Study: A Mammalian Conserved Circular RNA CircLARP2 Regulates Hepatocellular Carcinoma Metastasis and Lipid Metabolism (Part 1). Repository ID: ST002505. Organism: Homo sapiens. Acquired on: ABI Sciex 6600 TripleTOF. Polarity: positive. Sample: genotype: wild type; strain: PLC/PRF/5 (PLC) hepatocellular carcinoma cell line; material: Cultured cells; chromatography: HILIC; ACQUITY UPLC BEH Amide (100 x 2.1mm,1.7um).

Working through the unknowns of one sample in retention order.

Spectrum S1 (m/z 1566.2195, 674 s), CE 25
86.0968 | 4 C5H12N+
104.1072 | 1
124.9997 | 1
146.9814 | 1
184.0729 | 100
185.0763 | 2
198.0886 | 2
709.5132 | 1
746.6043 | 11
768.5877 | 1
820.6215 | 7
822.6143 | 1
1566.2111 | 3 C88H172N2NaO14P2+ (precursor)
Call: Tentatively the lipid PC O-36:2 (C44H86NO7P, [2M+Na]+). Another ion of the same compound would help confirm this.

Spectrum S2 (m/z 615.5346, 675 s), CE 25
79.0546 | 10 C6H7+
81.0703 | 22 C6H9+
83.0859 | 12 C6H11+
85.1015 | 17 C6H13+
93.0702 | 22 C7H9+
95.0858 | 33 C7H11+
97.1014 | 13 C7H13+
107.0856 | 15 C8H11+
109.1013 | 20 C8H13+
111.1168 | 6 C8H15+
121.1011 | 15 C9H13+
123.1168 | 10 C9H15+
135.1167 | 11 C10H15+
191.1789 | 10 C14H23+
257.2258 | 7 C19H29+
327.2887 | 29 C20H39O3+
341.3043 | 98 C21H41O3+
615.5330 | 100 C40H71O4+ (precursor)
Call: Best ion formula, uncertain: C40H71O4+. Likely class: Glycerolipids.

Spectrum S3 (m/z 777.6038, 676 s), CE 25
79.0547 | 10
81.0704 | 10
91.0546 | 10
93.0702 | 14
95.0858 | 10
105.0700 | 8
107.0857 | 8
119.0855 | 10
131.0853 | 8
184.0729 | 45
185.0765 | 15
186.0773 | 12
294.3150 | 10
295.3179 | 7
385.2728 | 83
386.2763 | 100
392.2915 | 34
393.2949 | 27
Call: Fragments with one fitting formula: 131.0853 C10H11+, 119.0855 C9H11+, 107.0857 C8H11+, 105.0700 C8H9+, 95.0858 C7H11+, 93.0702 C7H9+, 91.0546 C7H7+, 81.0704 C6H9+, 79.0547 C6H7+. Formula: undetermined. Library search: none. The spectrum may be mixed.

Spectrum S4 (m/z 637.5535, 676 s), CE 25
79.0547 | 24 C6H7+
81.0703 | 51 C6H9+
83.0859 | 26 C6H11+
85.1016 | 13 C6H13+
91.0546 | 15 C7H7+
93.0702 | 37 C7H9+
95.0858 | 54 C7H11+
97.0651 | 31 C6H9O+
97.1014 | 22 C7H13+
107.0857 | 27 C8H11+
109.1013 | 31 C8H13+
119.0855 | 13 C9H11+
121.1012 | 39 C9H13+
123.1168 | 13 C9H15+
131.0855 | 14 C10H11+
135.1167 | 29 C10H15+
279.2677 | 100 C19H35O+
637.5539 | 38 C43H73O3+ (precursor)
Call: Best ion formula, uncertain: C43H73O3+.

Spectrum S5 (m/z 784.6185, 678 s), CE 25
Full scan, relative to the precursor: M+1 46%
86.0968 | 5 C5H12N+
124.9998 | 2
162.9554 | 5
184.0729 | 100 C5H15NO4P+
643.5563 | 1
725.4869 | 7
Call: The ion is C45H87NO7P+. Likely class: Glycerophospholipids. This scan alone may not settle the call.

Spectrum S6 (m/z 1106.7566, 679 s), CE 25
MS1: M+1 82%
85.0288 | 1
145.0497 | 1
224.2367 | 2
236.2369 | 28 C16H30N+
250.2523 | 1
252.2681 | 8 C17H34N+
254.2475 | 3
264.2680 | 100 C18H34N+
282.2786 | 12 C18H36NO+
338.3405 | 1
572.5760 | 4
584.5756 | 16
586.5914 | 3
602.5858 | 58
764.6404 | 4 C46H86NO7+
926.6907 | 5
1088.7448 | 7 C58H106NO17+
Call: Ion C58H108NO18+, likely [M+H]+ of C58H107NO18; structure open. Likely class: Sphingolipids.
Ranked candidates for C58H107NO18 [M+H]+: CCCCCCCCC=CCCCCCCCCCCCC(=O)NC(COC1OC(CO)C(OC2OC(CO)C(OC3OC(CO)C(O)C(O)C3O)C(O)C2O)C(O)C1O)C(O)C=CCCCCCCCCCCCCC: 0.18; iGb3Cer d18:1/22:1, CCCCCCCCC=CCCCCCCCCCCCC(=O)NC(COC1OC(CO)C(OC2OC(CO)C(O)C(OC3OC(CO)C(O)C(O)C3O)C2O)C(O)C1O)C(O)C=CCCCCCCCCCCCCC: 0.07; CCCCCCCCC=CCCCCCCCCCCCCCC(=O)NC(COC1OC(CO)C(OC2OC(CO)C(OC3OC(CO)C(O)C(O)C3O)C(O)C2O)C(O)C1O)C(O)C=CCCCCCCCCCCC (in silico): 0.03; something else: 0.72

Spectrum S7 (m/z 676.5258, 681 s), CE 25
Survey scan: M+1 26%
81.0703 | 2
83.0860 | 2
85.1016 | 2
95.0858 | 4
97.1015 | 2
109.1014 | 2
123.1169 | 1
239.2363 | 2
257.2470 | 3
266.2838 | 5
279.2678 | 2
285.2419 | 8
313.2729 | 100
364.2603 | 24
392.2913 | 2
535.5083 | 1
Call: The ion is C37H75NO7P+.

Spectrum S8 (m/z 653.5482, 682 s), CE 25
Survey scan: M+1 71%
79.0547 | 7 C6H7+
81.0703 | 15 C6H9+
83.0859 | 6 C6H11+
85.1016 | 10 C6H13+
91.0545 | 12 C7H7+
93.0702 | 10 C7H9+
95.0858 | 18 C7H11+
97.1014 | 8 C7H13+
105.0700 | 9 C8H9+
107.0857 | 5 C8H11+
109.1013 | 10 C8H13+
119.0855 | 10 C9H11+
123.1168 | 5 C9H15+
131.0854 | 6 C10H11+
133.1010 | 7 C10H13+
203.1793 | 5 C15H23+
341.3044 | 6 C21H41O3+
653.5489 | 100 C43H73O4+ (precursor)
Call: Best ion formula, uncertain: C43H73O4+. Likely class: Glycerolipids.

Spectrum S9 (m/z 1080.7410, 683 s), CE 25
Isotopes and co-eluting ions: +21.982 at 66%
85.0286 | 1
91.0391 | 1
184.0725 | 2
224.2369 | 3
236.2368 | 30 C16H30N+
252.2680 | 8 C17H34N+
254.2478 | 3
264.2680 | 100 C18H34N+
282.2786 | 12 C18H36NO+
292.2990 | 2
312.3248 | 2
546.5593 | 4
558.5599 | 17
560.5718 | 3
576.5702 | 67
738.6246 | 5 C44H84NO7+
900.6737 | 6
1062.7272 | 8
Call: Ion C56H106NO18+, likely [M+H]+ of C56H105NO18; structure open. Likely class: Sphingolipids.
Ranked candidates for C56H105NO18 [M+H]+: iGb3Cer d18:1/20:0, CCCCCCCCCCCCCC=CC(O)C(COC1OC(CO)C(OC2OC(CO)C(O)C(OC3OC(CO)C(O)C(O)C3O)C2O)C(O)C1O)NC(=O)CCCCCCCCCCCCCCCCCCC: 0.07; CCCCCCCCCCCCCC=CC(O)C(COC1OC(CO)C(OC2OC(CO)C(OC3OC(CO)C(O)C(O)C3O)C(O)C2O)C(O)C1O)NC(=O)CCCCCCCCCCCCCCCCCCC: 0.06; CCCCCCCCCCCC=CC(O)C(COC1OC(CO)C(OC2OC(CO)C(OC3OC(CO)C(O)C(O)C3O)C(O)C2O)C(O)C1O)NC(=O)CCCCCCCCCCCCCCCCCCCCC: 0.05; something else: 0.82

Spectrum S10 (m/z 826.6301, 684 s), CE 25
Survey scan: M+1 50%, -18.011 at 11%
86.0968 | 3
124.9998 | 2
184.0729 | 100 C5H15NO4P+
826.6318 | 6 C47H89NO8P+ (precursor)
Call: Best ion formula, uncertain: C47H89NO8P+.

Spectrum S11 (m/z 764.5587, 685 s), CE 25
81.0704 | 1
86.0968 | 3
93.0702 | 1
95.0857 | 1
102.1279 | 6 C6H16N+
104.1072 | 1
124.9998 | 1
184.0729 | 100 C5H15NO4P+
185.0765 | 18
186.0774 | 9
280.2996 | 1
378.2762 | 5 C19H41NO4P+
387.2885 | 17 C25H39O3+
Call: Best ion formula, uncertain: C44H79NO7P+. The spectrum may be mixed.

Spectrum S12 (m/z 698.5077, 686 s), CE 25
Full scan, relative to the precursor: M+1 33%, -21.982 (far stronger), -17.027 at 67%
81.0704 | 9 C6H9+
83.0859 | 7 C6H11+
95.0858 | 9 C7H11+
97.0650 | 7 C6H9O+
97.1014 | 5 C7H13+
109.1012 | 6 C8H13+
120.9661 | 43
121.1013 | 7 C9H13+
135.1167 | 6 C10H15+
145.9974 | 9 C2H6NNaO3P+
164.0080 | 81 C2H8NNaO4P+
279.2678 | 27 C19H35O+
386.2418 | 7
415.2212 | 16 C19H37NaO6P+
535.5081 | 27
557.4894 | 16 C35H66NaO3+
655.4662 | 100 C35H69NaO7P+
698.5082 | 72 C37H74NNaO7P+ (precursor)
Call: Ion C37H74NNaO7P+, likely [M+Na]+ of C37H74NO7P; structure open. Likely class: Glycerophospholipids.

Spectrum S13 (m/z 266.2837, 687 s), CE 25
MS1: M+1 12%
84.0812 | 2 C5H10N+
95.0857 | 1 C7H11+
266.2834 | 100 C18H36N+ (precursor)
Call: The ion is C18H36N+. Possibly formed in the source.

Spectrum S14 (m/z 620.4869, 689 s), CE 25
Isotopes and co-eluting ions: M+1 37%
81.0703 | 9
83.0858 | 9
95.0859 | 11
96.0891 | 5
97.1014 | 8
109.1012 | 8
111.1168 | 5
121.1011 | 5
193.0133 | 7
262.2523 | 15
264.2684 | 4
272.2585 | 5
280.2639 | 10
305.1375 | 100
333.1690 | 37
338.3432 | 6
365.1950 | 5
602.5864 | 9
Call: The ion is C37H66NO6+.

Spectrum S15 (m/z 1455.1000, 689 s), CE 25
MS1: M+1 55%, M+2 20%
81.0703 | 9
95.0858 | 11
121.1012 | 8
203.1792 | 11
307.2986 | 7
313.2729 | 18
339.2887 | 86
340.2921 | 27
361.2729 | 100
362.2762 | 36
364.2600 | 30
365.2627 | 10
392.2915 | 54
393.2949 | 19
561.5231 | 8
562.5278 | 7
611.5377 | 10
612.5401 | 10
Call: Fragments with one fitting formula: 121.1012 C9H13+, 95.0858 C7H11+, 81.0703 C6H9+. Formula: undetermined. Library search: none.

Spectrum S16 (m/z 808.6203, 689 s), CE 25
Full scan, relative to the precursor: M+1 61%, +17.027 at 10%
86.0968 | 4
125.0000 | 2
184.0729 | 100 C5H15NO4P+
381.3355 | 1
667.5651 | 4
808.6188 | 6 C47H87NO7P+ (precursor)
Call: Best ion formula, uncertain: C47H87NO7P+. Likely class: Glycerophospholipids.

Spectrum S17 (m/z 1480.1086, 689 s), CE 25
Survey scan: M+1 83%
81.0703 | 8 C6H9+
95.0858 | 8 C7H11+
109.1013 | 6 C8H13+
121.1012 | 8 C9H13+
184.0730 | 68 C5H15NO4P+
307.2991 | 8 C21H39O+
313.2736 | 9 C19H37O3+
339.2888 | 100 C21H39O3+
361.2729 | 51 C23H37O3+
364.2604 | 20 C18H39NO4P+
387.2886 | 88 C25H39O3+
390.2761 | 22 C20H41NO4P+
392.2916 | 56 C20H43NO4P+
561.5231 | 7
587.5389 | 7
611.5370 | 6
637.5541 | 12
746.6065 | 6
Call: Best ion formula, uncertain: C84H157N2O14P2+.

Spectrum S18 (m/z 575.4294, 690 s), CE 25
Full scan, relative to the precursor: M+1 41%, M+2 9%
83.0855 | 1
85.1016 | 2
193.0129 | 7 C9H5O5+
305.1377 | 100 C17H21O5+
323.1482 | 2
333.1690 | 51 C19H25O5+
365.1960 | 2
Call: [M+H]+ of C35H58O6; a weak lead is 4-O-decyl 1-O,2-O-dioctyl benzene-1,2,4-tricarboxylate, CCCCCCCCCCOC(=O)c1ccc(C(=O)OCCCCCCCC)c(C(=O)OCCCCCCCC)c1 or something close to it. Likely class: Benzene and substituted derivatives.
Ranked candidates for C35H58O6 [M+H]+: 2-O-decyl 1-O,4-O-dioctyl benzene-1,2,4-tricarboxylate, CCCCCCCCCCOC(=O)c1cc(C(=O)OCCCCCCCC)ccc1C(=O)OCCCCCCCC: 0.30; CC(C)CCCCCCCOC(=O)c1ccc(C(=O)OCCCCCC(C)C)c(C(=O)OCCCCCC(C)C)c1: 0.14; 1-O-decyl 2-O,4-O-dioctyl benzene-1,2,4-tricarboxylate, CCCCCCCCCCOC(=O)c1ccc(C(=O)OCCCCCCCC)cc1C(=O)OCCCCCCCC: 0.14; 4-O-decyl 1-O,2-O-dioctyl benzene-1,2,4-tricarboxylate, CCCCCCCCCCOC(=O)c1ccc(C(=O)OCCCCCCCC)c(C(=O)OCCCCCCCC)c1: 0.11; something else: 0.31

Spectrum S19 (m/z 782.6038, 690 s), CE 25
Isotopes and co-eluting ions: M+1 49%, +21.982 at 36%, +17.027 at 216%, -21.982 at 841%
81.0702 | 1
86.0968 | 4 C5H12N+
95.0858 | 2
124.9997 | 2
146.9815 | 2
184.0729 | 100 C5H15NO4P+
203.1788 | 1
355.3201 | 8 C22H43O3+
599.4985 | 1
641.5493 | 17 C42H73O4+
723.5105 | 2
782.5981 | 7 C45H85NO7P+ (precursor)
Call: Best ion formula, uncertain: C45H85NO7P+.

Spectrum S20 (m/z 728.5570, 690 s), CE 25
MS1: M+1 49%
81.0703 | 3
83.0859 | 2
95.0858 | 3
97.1014 | 2
109.1013 | 2
121.1011 | 2
135.1168 | 2
149.1320 | 1
247.2425 | 1
265.2512 | 2
292.2985 | 4
339.2886 | 100 C21H39O3+
390.2759 | 26 C20H41NO4P+
587.5383 | 2
Call: Tentatively the lipid PE O-36:3 (C41H78NO7P, [M+H]+).

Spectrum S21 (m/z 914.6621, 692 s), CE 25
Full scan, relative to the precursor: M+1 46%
86.0968 | 4 C5H12N+
124.9998 | 2
184.0728 | 100 C5H15NO4P+
914.6617 | 6 C54H93NO8P+ (precursor)
Call: Ion C54H93NO8P+, likely [M+H]+ of C54H92NO8P; structure open. Likely class: Glycerophospholipids.

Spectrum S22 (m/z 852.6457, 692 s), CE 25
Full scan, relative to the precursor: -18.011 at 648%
86.0968 | 3
102.1279 | 6 C6H16N+
124.9999 | 2
184.0729 | 100 C5H15NO4P+
852.6468 | 6 C49H91NO8P+ (precursor)
Call: Best ion formula, uncertain: C49H91NO8P+.

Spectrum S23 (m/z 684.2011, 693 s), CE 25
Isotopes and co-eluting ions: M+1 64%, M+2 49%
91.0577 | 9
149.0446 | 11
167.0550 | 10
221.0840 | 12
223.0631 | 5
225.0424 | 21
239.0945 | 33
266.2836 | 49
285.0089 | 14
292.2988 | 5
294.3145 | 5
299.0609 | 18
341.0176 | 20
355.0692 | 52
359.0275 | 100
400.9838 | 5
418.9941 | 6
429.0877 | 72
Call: Reads as siloxane background ion.

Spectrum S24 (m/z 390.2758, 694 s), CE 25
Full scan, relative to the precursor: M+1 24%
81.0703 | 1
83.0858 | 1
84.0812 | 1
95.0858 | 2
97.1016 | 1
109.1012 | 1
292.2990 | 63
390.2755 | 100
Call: The ion is C20H41NO4P+.

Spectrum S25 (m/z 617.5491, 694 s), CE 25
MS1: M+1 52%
81.0703 | 13 C6H9+
83.0859 | 13 C6H11+
93.0701 | 4 C7H9+
95.0858 | 17 C7H11+
97.1014 | 12 C7H13+
107.0857 | 3 C8H11+
109.1013 | 11 C8H13+
111.1170 | 6 C8H15+
121.1012 | 10 C9H13+
123.1168 | 5 C9H15+
135.1166 | 11 C10H15+
137.1324 | 2 C10H17+
149.1323 | 5 C11H17+
247.2416 | 2 C18H31+
261.2573 | 2 C19H33+
265.2515 | 7
279.2676 | 7 C19H35O+
617.5488 | 100 C40H73O4+ (precursor)
Call: Best ion formula, uncertain: C40H73O4+.
